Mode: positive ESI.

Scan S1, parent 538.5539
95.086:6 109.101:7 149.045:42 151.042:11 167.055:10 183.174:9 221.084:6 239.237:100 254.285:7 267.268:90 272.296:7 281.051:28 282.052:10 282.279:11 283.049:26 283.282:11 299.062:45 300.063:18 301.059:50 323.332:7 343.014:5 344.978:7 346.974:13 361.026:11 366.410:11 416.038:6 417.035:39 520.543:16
Losses from the precursor: H2O to 520.543. Low-mass fragments fit 95.086 C7H11+. It comes off at 61.2 min.

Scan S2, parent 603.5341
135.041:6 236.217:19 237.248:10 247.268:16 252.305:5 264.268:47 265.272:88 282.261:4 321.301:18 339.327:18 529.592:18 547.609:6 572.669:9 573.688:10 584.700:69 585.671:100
Ion formula C39H71O4+; adduct and structure open. A better scan would help confirm this. Some main peaks are unassigned, so the spectrum may be mixed. It comes off at 61.5 min.

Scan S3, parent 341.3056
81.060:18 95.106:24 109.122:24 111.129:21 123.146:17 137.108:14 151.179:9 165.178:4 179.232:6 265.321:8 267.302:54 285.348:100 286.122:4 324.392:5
Tentative composition C21H41O3+. A better scan would help confirm this. It comes off at 61.6 min.

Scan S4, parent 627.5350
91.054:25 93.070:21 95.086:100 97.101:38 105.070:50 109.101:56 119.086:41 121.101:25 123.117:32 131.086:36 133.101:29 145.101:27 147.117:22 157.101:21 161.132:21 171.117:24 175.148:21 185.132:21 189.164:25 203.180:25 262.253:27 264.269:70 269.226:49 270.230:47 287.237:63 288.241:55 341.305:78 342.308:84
Tentative composition C41H71O4+. Another ion of the same compound would help confirm this. Confidence 0.61. It comes off at 61.6 min.
Peak assignments: 341.305: C21H41O3+; 287.237: C20H31O+; 269.226: C20H29+; 203.180: C15H23+; 189.164: C14H21+; 185.132: C14H17+; 175.148: C13H19+; 171.117: C13H15+; 161.132: C12H17+; 157.101: C12H13+; 147.117: C11H15+; 145.101: C11H13+; 133.101: C10H13+; 131.086: C10H11+; 123.117: C9H15+; 121.101: C9H13+; 119.086: C9H11+; 109.101: C8H13+; 105.070: C8H9+; 97.101: C7H13+; 95.086: C7H11+; 93.070: C7H9+; 91.054: C7H7+

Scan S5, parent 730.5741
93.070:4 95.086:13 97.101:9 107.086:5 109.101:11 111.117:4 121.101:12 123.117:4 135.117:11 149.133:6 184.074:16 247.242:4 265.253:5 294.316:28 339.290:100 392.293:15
Ion formula C41H81NO7P+; adduct and structure open. Class: Glycerophospholipids. A better scan would help confirm this. Confidence 0.94. It comes off at 61.5 min.
Peak assignments: 339.290: C21H39O3+; 294.316: C20H40N+; 265.253: C18H33O+; 247.242: C18H31+; 184.074: C5H15NO4P+; 149.133: C11H17+; 135.117: C10H15+; 123.117: C9H15+; 121.101: C9H13+; 111.117: C8H15+; 109.101: C8H13+; 107.086: C8H11+; 97.101: C7H13+; 95.086: C7H11+; 93.070: C7H9+

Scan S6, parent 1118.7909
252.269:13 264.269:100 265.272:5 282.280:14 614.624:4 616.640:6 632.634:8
Tentatively CCCCCCCCCCCCCC=CC(O)C(COC1OC(CO)C(OC2OC(CO)C(OC3OC(CO)C(O)C(O)C3O)C(O)C2O)C(O)C1O)NC(=O)CCCCCCCCCCCCCCCCCCCCCCC or a related isomer (C60H113NO18, [M+H-H2O]+). Class: Sphingolipids. Confidence 0.53. It comes off at 61.5 min.
Ranked candidates for C60H113NO18 [M+H-H2O]+: CCCCCCCCCCCCCC=CC(O)C(COC1OC(CO)C(OC2OC(CO)C(OC3OC(CO)C(O)C(O)C3O)C(O)C2O)C(O)C1O)NC(=O)CCCCCCCCCCCCCCCCCCCCCCC, p=15%; CCCCCCCCCCCCCC=CC(O)C(COC1OC(CO)C(O)C(OC2OC(CO)C(O)C(O)C2O)C1OC1OC(CO)C(O)C(O)C1O)NC(=O)CCCCCCCCCCCCCCCCCCCCCCC, p=7%; CCCCCCCCCCCCCC=CC(O)C(COC1OC(COC2OC(CO)C(OC3OC(CO)C(O)C(O)C3O)C(O)C2O)C(O)C(O)C1O)NC(=O)CCCCCCCCCCCCCCCCCCCCCCC, p=6%; iGb3Cer d18:1/24:0, CCCCCCCCCCCCCC=CC(O)C(COC1OC(CO)C(OC2OC(CO)C(O)C(OC3OC(CO)C(O)C(O)C3O)C2O)C(O)C1O)NC(=O)CCCCCCCCCCCCCCCCCCCCCCC, p=6%; none of these, p=66%
Peak assignments: 632.634: C42H82NO2+; 616.640: C42H82NO+; 282.280: C18H36NO+; 264.269: C18H34N+; 252.269: C17H34N+

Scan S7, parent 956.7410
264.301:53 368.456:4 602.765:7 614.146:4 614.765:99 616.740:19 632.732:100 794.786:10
Ion formula C54H102NO12+; adduct and structure open. A better scan would help confirm this. It comes off at 62.3 min.

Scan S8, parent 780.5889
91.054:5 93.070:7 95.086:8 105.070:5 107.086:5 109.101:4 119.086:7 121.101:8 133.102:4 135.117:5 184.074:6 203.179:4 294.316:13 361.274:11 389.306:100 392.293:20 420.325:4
Tentative composition C45H83NO7P+. A better scan would help confirm this. Confidence 0.77. It comes off at 60.9 min.
Peak assignments: 389.306: C25H41O3+; 361.274: C23H37O3+; 294.316: C20H40N+; 203.179: C15H23+; 184.074: C5H15NO4P+; 135.117: C10H15+; 133.102: C10H13+; 121.101: C9H13+; 119.086: C9H11+; 109.101: C8H13+; 107.086: C8H11+; 105.070: C8H9+; 95.086: C7H11+; 93.070: C7H9+; 91.054: C7H7+

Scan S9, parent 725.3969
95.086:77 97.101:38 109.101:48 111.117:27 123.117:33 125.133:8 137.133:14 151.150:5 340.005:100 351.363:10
Low-mass fragments fit 137.133 C10H17+, 125.133 C9H17+, 123.117 C9H15+, 111.117 C8H15+, 109.101 C8H13+, 97.101 C7H13+, 95.086 C7H11+. It comes off at 61.7 min.

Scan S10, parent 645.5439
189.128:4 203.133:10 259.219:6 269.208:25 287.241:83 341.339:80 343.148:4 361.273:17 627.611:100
Tentative composition C41H73O5+. A better scan would help confirm this. Some main peaks are unassigned, so the spectrum may be mixed. It comes off at 61.5 min.

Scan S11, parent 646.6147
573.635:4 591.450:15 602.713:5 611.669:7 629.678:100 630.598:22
Tentative composition C42H80NO3+. A better scan would help confirm this. Some main peaks are unassigned, so the spectrum may be mixed. It comes off at 62.0 min.

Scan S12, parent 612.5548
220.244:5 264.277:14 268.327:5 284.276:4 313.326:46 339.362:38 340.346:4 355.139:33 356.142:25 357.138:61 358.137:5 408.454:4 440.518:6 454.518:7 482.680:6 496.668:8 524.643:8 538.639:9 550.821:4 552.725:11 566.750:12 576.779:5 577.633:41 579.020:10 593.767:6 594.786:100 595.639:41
Ion formula C37H74NO5+; adduct and structure open. A better scan would help confirm this. Some main peaks are unassigned, so the spectrum may be mixed. It comes off at 60.9 min.

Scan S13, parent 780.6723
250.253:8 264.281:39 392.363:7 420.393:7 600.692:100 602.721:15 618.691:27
Ion formula C47H90NO7+; adduct and structure open. A better scan would help confirm this. Some main peaks are unassigned, so the spectrum may be mixed. It comes off at 62.4 min.

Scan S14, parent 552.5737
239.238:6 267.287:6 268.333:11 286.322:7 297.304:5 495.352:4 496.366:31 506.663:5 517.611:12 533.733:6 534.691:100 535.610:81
Tentative composition C36H74NO2+. A better scan would help confirm this. It comes off at 62.1 min.

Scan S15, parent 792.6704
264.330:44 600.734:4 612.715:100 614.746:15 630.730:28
Ion formula C48H90NO7+; adduct and structure open. A better scan would help confirm this. Some main peaks are unassigned, so the spectrum may be mixed. It comes off at 61.1 min.

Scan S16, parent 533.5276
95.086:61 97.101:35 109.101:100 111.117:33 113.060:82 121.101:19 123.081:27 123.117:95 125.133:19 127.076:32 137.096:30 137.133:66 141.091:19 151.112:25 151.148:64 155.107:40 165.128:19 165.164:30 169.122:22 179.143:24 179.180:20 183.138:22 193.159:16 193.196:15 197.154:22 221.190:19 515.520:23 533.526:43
C36H69O2+; most likely C36H68O2 as [M+H]+. No structure assigned. Confidence 0.89. It comes off at 61.2 min.
Peak assignments: 533.526: precursor; 515.520: C36H67O+ (loss of H2O); 221.190: C15H25O+; 197.154: C12H21O2+; 193.196: C14H25+; 193.159: C13H21O+; 183.138: C11H19O2+; 179.180: C13H23+; 179.143: C12H19O+; 169.122: C10H17O2+; 165.164: C12H21+; 165.128: C11H17O+; 155.107: C9H15O2+; 151.148: C11H19+; 151.112: C10H15O+; 141.091: C8H13O2+; 137.133: C10H17+; 137.096: C9H13O+; 127.076: C7H11O2+; 125.133: C9H17+; 123.117: C9H15+; 123.081: C8H11O+; 121.101: C9H13+; 113.060: C6H9O2+; 111.117: C8H15+; 109.101: C8H13+; 97.101: C7H13+; 95.086: C7H11+

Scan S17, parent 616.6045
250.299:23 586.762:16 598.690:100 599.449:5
Ion formula C41H78NO2+; adduct and structure open. A better scan would help confirm this. Some main peaks are unassigned, so the spectrum may be mixed. It comes off at 62.6 min.

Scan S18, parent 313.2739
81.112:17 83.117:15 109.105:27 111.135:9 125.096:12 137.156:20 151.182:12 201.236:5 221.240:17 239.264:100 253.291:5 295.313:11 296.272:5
Tentative composition C19H37O3+. A better scan would help confirm this. Some main peaks are unassigned, so the spectrum may be mixed. It comes off at 60.8 min.

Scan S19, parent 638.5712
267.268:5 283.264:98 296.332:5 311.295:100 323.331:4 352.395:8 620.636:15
Tentative composition C39H76NO5+. It comes off at 61.4 min.
Peak assignments: 352.395: C24H50N+; 323.331: C22H43O+; 311.295: C20H39O2+; 296.332: C20H42N+; 283.264: C18H35O2+; 267.268: C18H35O+

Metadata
Source: Homo sapiens
Instrument: LTQ Orbitrap Velos
Run details: treatment: icMERS-CoV infection; method: lipidomics LC-MS/MS, HSST3 column, positive mode; time: 12 h; material: primary lung fibroblasts
Data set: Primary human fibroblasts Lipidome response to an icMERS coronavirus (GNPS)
